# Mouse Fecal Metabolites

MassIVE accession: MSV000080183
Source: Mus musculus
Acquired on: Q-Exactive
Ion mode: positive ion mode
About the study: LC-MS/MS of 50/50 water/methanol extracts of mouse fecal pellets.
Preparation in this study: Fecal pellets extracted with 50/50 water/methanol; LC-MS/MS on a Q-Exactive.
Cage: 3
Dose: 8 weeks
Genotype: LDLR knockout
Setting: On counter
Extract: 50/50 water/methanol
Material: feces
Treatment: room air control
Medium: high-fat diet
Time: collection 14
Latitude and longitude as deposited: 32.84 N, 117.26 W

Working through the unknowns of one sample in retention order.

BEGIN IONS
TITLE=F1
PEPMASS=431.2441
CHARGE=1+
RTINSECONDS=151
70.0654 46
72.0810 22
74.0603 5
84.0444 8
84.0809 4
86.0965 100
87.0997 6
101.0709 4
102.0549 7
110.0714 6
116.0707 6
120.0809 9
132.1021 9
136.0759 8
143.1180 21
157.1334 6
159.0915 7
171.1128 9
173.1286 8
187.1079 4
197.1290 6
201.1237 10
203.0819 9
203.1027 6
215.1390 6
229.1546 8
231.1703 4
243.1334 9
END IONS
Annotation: Fragments with one fitting formula: 159.0915 C10H11N2+, 120.0809 C8H10N+, 116.0707 C5H10NO2+, 102.0549 C4H8NO2+, 86.0965 C5H12N+, 84.0444 C4H6NO+, 72.0810 C4H10N+, 70.0654 C4H8N+. Possible markers: 86.0965 (leucine or isoleucine immonium), 70.0654 (proline immonium). No formula scored well. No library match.

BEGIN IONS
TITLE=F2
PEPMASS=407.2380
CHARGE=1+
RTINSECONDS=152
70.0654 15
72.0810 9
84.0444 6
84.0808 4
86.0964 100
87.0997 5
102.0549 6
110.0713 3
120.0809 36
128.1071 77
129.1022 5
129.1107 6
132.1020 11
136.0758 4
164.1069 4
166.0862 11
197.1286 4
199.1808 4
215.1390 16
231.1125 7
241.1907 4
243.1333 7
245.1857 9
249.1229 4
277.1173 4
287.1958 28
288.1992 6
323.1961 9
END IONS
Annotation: Fragments with one fitting formula: 120.0809 C8H10N+, 102.0549 C4H8NO2+, 86.0964 C5H12N+, 84.0444 C4H6NO+, 72.0810 C4H10N+, 70.0654 C4H8N+. Possible markers: 120.0809 (phenylalanine immonium), 86.0964 (leucine or isoleucine immonium), 70.0654 (proline immonium). Tentative formulas, best first: C18H35N2O8+, score 0.22. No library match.

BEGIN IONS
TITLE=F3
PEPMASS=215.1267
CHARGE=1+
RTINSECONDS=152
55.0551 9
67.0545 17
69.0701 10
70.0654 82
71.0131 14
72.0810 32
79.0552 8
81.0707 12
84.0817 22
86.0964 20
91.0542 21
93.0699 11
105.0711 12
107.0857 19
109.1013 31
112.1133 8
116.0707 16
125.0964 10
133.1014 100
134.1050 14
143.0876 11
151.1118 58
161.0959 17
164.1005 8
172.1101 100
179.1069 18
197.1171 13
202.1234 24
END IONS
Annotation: Mass differences fit H2O to 197.1171, 2 H2O to 179.1069, 3 H2O to 161.0959, CH2O2 + H2O to 151.1118. Fragments with one fitting formula: 112.1133 C7H14N+, 109.1013 C8H13+, 107.0857 C8H11+, 93.0699 C7H9+, 86.0964 C5H12N+, 84.0817 C5H10N+, 81.0707 C6H9+, 72.0810 C4H10N+, 71.0131 C3H3O2+, 70.0654 C4H8N+, 69.0701 C5H9+, 67.0545 C5H7+, 55.0551 C4H7+. Possible markers: 86.0964 (leucine or isoleucine immonium), 84.0817 (lysine or pipecolate immonium), 70.0654 (proline immonium). No formula scored well. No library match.

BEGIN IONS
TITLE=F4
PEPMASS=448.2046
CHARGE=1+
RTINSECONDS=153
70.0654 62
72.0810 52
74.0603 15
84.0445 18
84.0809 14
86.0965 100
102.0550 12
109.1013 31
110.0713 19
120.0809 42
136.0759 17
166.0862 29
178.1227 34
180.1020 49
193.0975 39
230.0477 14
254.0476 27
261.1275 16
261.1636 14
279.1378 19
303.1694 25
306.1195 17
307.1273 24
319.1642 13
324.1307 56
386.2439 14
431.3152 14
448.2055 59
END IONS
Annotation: Ion formula probably C20H31N3NaO7+. Another ion of the same compound would help confirm this. Confidence 0.60.
Fragment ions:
- 448.2055: precursor
- 319.1642: C15H24N2NaO4+
- 261.1275: C19H17O+
- 180.1020: C10H14NO2+
- 178.1227: C11H16NO+
- 166.0862: C9H12NO2+
- 136.0759: C8H10NO+
- 120.0809: C8H10N+
- 110.0713: C5H8N3+
- 109.1013: C8H13+
- 102.0550: C4H8NO2+
- 86.0965: C5H12N+
- 84.0809: C5H10N+
- 84.0445: C4H6NO+
- 74.0603: C3H8NO+
- 72.0810: C4H10N+
- 70.0654: C4H8N+

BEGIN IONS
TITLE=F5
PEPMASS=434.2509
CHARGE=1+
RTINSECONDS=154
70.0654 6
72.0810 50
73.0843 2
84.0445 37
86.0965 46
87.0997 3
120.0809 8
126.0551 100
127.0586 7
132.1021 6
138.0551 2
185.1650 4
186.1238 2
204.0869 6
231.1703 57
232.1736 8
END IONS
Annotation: C19H36N3O8+; most likely C19H35N3O8 as [M+H]+. No structure assigned. Confidence 0.88.
Fragment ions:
- 231.1703: C11H23N2O3+
- 204.0869: C8H14NO5+
- 132.1021: C6H14NO2+
- 126.0551: C6H8NO2+
- 120.0809: C8H10N+
- 86.0965: C5H12N+
- 84.0445: C4H6NO+
- 72.0810: C4H10N+
- 70.0654: C4H8N+

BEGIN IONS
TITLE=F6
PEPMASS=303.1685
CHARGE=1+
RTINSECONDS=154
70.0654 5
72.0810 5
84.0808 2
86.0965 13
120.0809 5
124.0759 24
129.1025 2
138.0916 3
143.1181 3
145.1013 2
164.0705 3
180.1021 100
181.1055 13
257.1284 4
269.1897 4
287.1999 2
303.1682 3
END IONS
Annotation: Ion formula probably C17H23N2O3+. Confidence 0.53.
Fragment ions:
- 303.1682: precursor
- 257.1284: C15H17N2O2+ (loss of C2H6O)
- 180.1021: C10H14NO2+
- 124.0759: C7H10NO+
- 120.0809: C8H10N+
- 86.0965: C5H12N+
- 72.0810: C4H10N+
- 70.0654: C4H8N+

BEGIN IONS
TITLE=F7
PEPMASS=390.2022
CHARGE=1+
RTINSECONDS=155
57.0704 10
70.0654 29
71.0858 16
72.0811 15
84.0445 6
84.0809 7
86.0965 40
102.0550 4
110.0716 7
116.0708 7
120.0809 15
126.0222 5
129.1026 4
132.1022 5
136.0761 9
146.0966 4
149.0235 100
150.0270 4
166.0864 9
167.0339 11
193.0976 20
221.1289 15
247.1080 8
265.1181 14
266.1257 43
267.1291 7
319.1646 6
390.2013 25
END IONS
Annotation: Ion formula probably C20H28N3O5+. Another ion of the same compound would help confirm this. Confidence 0.71.
Fragment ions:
- 390.2013: precursor
- 319.1646: C17H23N2O4+ (loss of C3H5NO)
- 266.1257: C13H18N2O4+•
- 265.1181: C13H17N2O4+
- 247.1080: C13H15N2O3+
- 221.1289: C12H17N2O2+
- 193.0976: C10H13N2O2+
- 167.0339: C8H7O4+
- 166.0864: C9H12NO2+
- 149.0235: C8H5O3+
- 146.0966: C10H12N+
- 136.0761: C8H10NO+
- 132.1022: C6H14NO2+
- 129.1026: C6H13N2O+
- 120.0809: C8H10N+
- 116.0708: C5H10NO2+
- 110.0716: C5H8N3+
- 86.0965: C5H12N+
- 84.0809: C5H10N+
- 84.0445: C4H6NO+
- 72.0811: C4H10N+
- 71.0858: C5H11+
- 70.0654: C4H8N+
- 57.0704: C4H9+

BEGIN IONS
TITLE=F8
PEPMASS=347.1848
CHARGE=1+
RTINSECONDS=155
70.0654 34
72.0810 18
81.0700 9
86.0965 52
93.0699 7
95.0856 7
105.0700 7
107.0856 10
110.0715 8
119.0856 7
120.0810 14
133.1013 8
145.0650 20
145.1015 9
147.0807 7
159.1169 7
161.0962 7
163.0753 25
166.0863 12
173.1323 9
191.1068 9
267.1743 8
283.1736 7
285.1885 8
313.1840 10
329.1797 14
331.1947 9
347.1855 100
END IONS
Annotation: Fragments with one fitting formula: 173.1323 C13H17+, 159.1169 C12H15+, 145.1015 C11H13+, 133.1013 C10H13+, 120.0810 C8H10N+, 119.0856 C9H11+, 107.0856 C8H11+, 105.0700 C8H9+, 95.0856 C7H11+, 93.0699 C7H9+, 86.0965 C5H12N+, 81.0700 C6H9+, 72.0810 C4H10N+, 70.0654 C4H8N+. Possible markers: 120.0810 (phenylalanine immonium), 86.0965 (leucine or isoleucine immonium), 70.0654 (proline immonium). No formula scored well. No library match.

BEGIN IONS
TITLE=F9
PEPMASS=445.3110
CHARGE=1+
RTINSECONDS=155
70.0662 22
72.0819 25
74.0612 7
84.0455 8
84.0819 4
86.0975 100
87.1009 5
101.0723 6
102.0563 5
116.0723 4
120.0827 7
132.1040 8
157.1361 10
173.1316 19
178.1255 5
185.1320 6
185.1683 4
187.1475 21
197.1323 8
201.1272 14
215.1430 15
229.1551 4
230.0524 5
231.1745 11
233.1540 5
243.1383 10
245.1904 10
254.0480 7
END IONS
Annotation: Fragments with one fitting formula: 86.0975 C5H12N+, 84.0455 C4H6NO+, 74.0612 C3H8NO+, 72.0819 C4H10N+, 70.0662 C4H8N+. Possible markers: 86.0975 (leucine or isoleucine immonium), 70.0662 (proline immonium). No formula scored well. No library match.

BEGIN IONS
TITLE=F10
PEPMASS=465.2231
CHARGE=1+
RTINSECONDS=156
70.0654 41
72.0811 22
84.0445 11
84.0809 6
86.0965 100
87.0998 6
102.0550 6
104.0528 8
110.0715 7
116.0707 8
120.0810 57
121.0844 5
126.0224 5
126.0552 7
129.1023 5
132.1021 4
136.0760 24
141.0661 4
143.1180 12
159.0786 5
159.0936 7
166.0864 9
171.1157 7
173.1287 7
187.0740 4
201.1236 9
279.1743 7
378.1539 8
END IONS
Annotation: Fragments with one fitting formula: 120.0810 C8H10N+, 116.0707 C5H10NO2+, 102.0550 C4H8NO2+, 86.0965 C5H12N+, 84.0809 C5H10N+, 84.0445 C4H6NO+, 72.0811 C4H10N+, 70.0654 C4H8N+. Possible markers: 120.0810 (phenylalanine immonium), 86.0965 (leucine or isoleucine immonium), 70.0654 (proline immonium). Tentative formulas, best first: C23H33N2O8+, score 0.18. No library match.

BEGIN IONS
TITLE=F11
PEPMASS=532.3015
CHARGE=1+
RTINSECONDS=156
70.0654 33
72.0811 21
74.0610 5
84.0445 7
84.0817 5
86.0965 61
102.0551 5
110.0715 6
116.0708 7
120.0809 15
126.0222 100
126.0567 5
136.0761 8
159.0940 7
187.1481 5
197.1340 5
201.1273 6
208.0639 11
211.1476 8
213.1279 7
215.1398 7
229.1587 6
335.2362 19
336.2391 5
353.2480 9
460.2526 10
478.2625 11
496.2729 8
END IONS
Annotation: Fragments with one fitting formula: 120.0809 C8H10N+, 116.0708 C5H10NO2+, 86.0965 C5H12N+, 84.0817 C5H10N+, 84.0445 C4H6NO+, 72.0811 C4H10N+, 70.0654 C4H8N+. Possible markers: 120.0809 (phenylalanine immonium), 86.0965 (leucine or isoleucine immonium), 70.0654 (proline immonium). No formula scored well. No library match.

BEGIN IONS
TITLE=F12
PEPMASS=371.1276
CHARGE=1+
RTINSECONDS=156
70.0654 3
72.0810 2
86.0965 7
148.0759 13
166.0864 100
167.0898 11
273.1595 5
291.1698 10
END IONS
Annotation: Fragments with one fitting formula: 86.0965 C5H12N+. Tentative formulas, best first: C16H23N2O6S+, score 0.24. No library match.

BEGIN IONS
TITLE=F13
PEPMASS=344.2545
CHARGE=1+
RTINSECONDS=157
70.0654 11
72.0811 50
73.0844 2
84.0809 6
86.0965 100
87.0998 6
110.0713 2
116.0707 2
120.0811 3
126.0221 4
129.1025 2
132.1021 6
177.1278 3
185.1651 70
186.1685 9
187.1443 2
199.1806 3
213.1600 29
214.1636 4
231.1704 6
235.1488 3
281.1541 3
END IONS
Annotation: [M+H]+ of C17H33N3O4; a weak lead is Val-Leu-Ile, CCC(C)C(NC(=O)C(CC(C)C)NC(=O)C(N)C(C)C)C(=O)O or something close to it. Class: Polypeptides. Confidence 0.52.
Fragment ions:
- 231.1704: C11H23N2O3+
- 213.1600: C11H21N2O2+
- 185.1651: C10H21N2O+
- 132.1021: C6H14NO2+
- 86.0965: C5H12N+
- 84.0809: C5H10N+
- 72.0811: C4H10N+
- 70.0654: C4H8N+
Candidates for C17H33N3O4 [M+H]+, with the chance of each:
- 6% Val-Ile-Ile, CCC(C)C(NC(=O)C(NC(=O)C(N)C(C)C)C(C)CC)C(=O)O
- 4% Val-Ile-Leu, CCC(C)C(NC(=O)C(N)C(C)C)C(=O)NC(CC(C)C)C(=O)O
- 3% Val-Leu-Ile, CCC(C)C(NC(=O)C(CC(C)C)NC(=O)C(N)C(C)C)C(=O)O
- 87% other

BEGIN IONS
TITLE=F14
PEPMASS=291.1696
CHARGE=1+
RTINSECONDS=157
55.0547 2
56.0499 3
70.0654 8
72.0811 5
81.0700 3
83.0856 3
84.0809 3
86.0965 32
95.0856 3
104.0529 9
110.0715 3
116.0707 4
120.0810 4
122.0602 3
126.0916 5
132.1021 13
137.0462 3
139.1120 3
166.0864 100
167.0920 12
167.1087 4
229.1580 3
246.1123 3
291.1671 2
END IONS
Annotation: Fragments with one fitting formula: 86.0965 C5H12N+, 70.0654 C4H8N+. Possible markers: 86.0965 (leucine or isoleucine immonium). Tentative formulas, best first: C16H23N2O3+, score 0.23. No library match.

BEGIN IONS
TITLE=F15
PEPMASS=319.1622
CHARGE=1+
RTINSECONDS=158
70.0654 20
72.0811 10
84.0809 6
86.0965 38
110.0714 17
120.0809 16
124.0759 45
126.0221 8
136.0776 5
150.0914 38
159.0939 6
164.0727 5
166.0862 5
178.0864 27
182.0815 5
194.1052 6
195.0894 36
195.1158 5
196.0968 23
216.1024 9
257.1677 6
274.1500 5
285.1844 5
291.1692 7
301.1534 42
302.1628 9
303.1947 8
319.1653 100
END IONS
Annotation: Ion formula probably C15H24N2NaO4+. Another ion of the same compound would help confirm this. Confidence 0.84.
Fragment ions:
- 319.1653: precursor
- 301.1534: C15H22N2NaO3+ (loss of H2O)
- 291.1692: C14H24N2NaO3+ (loss of CO)
- 216.1024: C13H14NO2+
- 196.0968: C10H14NO3+
- 195.0894: C10H13NO3+•
- 194.1052: C10H14N2O2+•
- 182.0815: C9H12NO3+
- 178.0864: C10H12NO2+
- 166.0862: C9H12NO2+
- 150.0914: C9H12NO+
- 124.0759: C7H10NO+
- 120.0809: C8H10N+
- 86.0965: C5H12N+
- 84.0809: C5H10N+
- 72.0811: C4H10N+
- 70.0654: C4H8N+

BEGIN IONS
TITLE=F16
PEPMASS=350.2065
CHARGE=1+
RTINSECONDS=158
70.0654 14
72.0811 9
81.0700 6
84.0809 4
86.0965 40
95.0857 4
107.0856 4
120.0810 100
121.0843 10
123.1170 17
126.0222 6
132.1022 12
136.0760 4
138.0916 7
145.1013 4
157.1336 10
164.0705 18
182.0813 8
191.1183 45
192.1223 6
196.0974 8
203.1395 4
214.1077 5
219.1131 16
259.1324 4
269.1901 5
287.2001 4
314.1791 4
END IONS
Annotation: [M+H]+ of C18H27N3O4; a weak lead is Ala-Phe-Ile, CCC(C)C(NC(=O)C(Cc1ccccc1)NC(=O)C(C)N)C(=O)O or something close to it. Confidence 0.51.
Fragment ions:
- 259.1324: C16H19O3+ (loss of C2H9N3O)
- 219.1131: C12H15N2O2+
- 214.1077: C10H16NO4+
- 203.1395: C9H19N2O3+
- 196.0974: C10H14NO3+
- 191.1183: C11H15N2O+
- 182.0813: C9H12NO3+
- 164.0705: C9H10NO2+
- 157.1336: C8H17N2O+
- 145.1013: C11H13+
- 138.0916: C8H12NO+
- 136.0760: C8H10NO+
- 132.1022: C6H14NO2+
- 123.1170: C9H15+
- 120.0810: C8H10N+
- 86.0965: C5H12N+
- 81.0700: C6H9+
- 72.0811: C4H10N+
- 70.0654: C4H8N+
Candidates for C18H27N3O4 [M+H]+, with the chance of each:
- 16% Ala-Phe-Leu, CC(C)CC(NC(=O)C(Cc1ccccc1)NC(=O)C(C)N)C(=O)O
- 12% Ala-Phe-Ile, CCC(C)C(NC(=O)C(Cc1ccccc1)NC(=O)C(C)N)C(=O)O
- 72% other

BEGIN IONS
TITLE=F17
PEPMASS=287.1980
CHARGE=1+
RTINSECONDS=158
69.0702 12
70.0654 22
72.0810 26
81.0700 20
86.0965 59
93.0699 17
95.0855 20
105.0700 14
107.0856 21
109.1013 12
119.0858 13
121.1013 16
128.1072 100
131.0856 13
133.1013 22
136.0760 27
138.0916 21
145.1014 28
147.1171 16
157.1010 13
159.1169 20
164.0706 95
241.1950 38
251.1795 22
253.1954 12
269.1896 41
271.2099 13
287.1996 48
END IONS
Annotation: Fragments with one fitting formula: 147.1171 C11H15+, 133.1013 C10H13+, 121.1013 C9H13+, 119.0858 C9H11+, 109.1013 C8H13+, 107.0856 C8H11+, 105.0700 C8H9+, 95.0855 C7H11+, 93.0699 C7H9+, 86.0965 C5H12N+, 81.0700 C6H9+, 72.0810 C4H10N+, 70.0654 C4H8N+, 69.0702 C5H9+. Possible markers: 86.0965 (leucine or isoleucine immonium), 70.0654 (proline immonium). Tentative formulas, best first: C14H27N2O4+, score 0.12. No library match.

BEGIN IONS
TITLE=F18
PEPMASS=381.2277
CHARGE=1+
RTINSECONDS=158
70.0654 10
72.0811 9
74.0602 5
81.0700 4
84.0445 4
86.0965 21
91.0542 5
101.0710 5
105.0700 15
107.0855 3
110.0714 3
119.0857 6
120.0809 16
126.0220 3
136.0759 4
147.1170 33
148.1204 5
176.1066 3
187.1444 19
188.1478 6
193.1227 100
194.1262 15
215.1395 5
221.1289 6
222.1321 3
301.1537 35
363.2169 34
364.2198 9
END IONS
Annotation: Mass differences fit H2O to 363.2169. Fragments with one fitting formula: 147.1170 C11H15+, 120.0809 C8H10N+, 119.0857 C9H11+, 105.0700 C8H9+, 91.0542 C7H7+, 86.0965 C5H12N+, 72.0811 C4H10N+, 70.0654 C4H8N+. Possible markers: 120.0809 (phenylalanine immonium), 86.0965 (leucine or isoleucine immonium). No formula scored well. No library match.

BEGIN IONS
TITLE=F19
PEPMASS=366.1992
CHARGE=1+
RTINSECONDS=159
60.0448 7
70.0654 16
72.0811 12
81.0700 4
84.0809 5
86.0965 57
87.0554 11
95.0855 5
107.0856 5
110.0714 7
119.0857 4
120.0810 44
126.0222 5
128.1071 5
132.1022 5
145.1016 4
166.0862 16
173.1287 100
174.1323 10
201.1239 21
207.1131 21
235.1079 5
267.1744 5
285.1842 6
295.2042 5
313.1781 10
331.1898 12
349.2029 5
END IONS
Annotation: [M+H]+ of C18H27N3O5; a weak lead is Ser-Ile-Phe, CCC(C)C(NC(=O)C(N)CO)C(=O)NC(Cc1ccccc1)C(=O)O or something close to it. Confidence 0.52.
Fragment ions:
- 331.1898: C18H25N3O3+•
- 235.1079: C12H15N2O3+
- 207.1131: C11H15N2O2+
- 201.1239: C9H17N2O3+
- 173.1287: C8H17N2O2+
- 166.0862: C9H12NO2+
- 145.1016: C11H13+
- 132.1022: C6H14NO2+
- 128.1071: C7H14NO+
- 120.0810: C8H10N+
- 119.0857: C9H11+
- 110.0714: C5H8N3+
- 107.0856: C8H11+
- 95.0855: C7H11+
- 87.0554: C3H7N2O+
- 86.0965: C5H12N+
- 84.0809: C5H10N+
- 81.0700: C6H9+
- 72.0811: C4H10N+
- 70.0654: C4H8N+
- 60.0448: C2H6NO+
Candidates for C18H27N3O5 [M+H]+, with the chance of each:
- 4% Leu-Ser-Phe, CC(C)CC(N)C(=O)NC(CO)C(=O)NC(Cc1ccccc1)C(=O)O
- 3% Ser-Phe-Ile, CCC(C)C(NC(=O)C(Cc1ccccc1)NC(=O)C(N)CO)C(=O)O
- 3% Ser-Ile-Phe, CCC(C)C(NC(=O)C(N)CO)C(=O)NC(Cc1ccccc1)C(=O)O
- 90% other
